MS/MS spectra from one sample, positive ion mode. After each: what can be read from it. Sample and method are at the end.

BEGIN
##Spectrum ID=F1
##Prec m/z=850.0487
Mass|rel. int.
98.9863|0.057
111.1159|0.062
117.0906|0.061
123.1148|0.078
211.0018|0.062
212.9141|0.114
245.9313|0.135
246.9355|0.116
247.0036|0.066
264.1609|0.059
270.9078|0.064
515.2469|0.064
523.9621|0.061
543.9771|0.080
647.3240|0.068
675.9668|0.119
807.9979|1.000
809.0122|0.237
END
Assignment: Mass differences fit C3H6 to 807.9979. Small ions: 111.1159 C8H15+. No confident formula. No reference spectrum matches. tR 8.9 min.

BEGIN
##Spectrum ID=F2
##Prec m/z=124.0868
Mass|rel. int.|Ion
81.0441|0.028|C4H5N2+
84.0547|0.031|C3H6N3+
124.0865|1.000|C6H10N3+ precursor
END
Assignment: Ion C6H10N3+, likely [M+H]+ of C6H9N3; structure open. A better scan would help confirm this. Estimated probability 0.88. tR 9.2 min.
Possible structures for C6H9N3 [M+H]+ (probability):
- 3,3'-Iminobispropanenitrile, N#CCCNCCC#N 0.25
- 1-prop-1-en-2-ylimidazol-2-amine, C=C(C)n1ccnc1N 0.04
- 5-methyl-1-prop-1-en-2-yl-1,2,4-triazole, C=C(C)n1ncnc1C 0.03
- not listed 0.68

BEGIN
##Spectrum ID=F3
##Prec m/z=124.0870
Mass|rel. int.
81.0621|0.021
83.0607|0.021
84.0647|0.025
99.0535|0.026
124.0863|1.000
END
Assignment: Composition C6H10N3+; not identified further. tR 9.3 min.
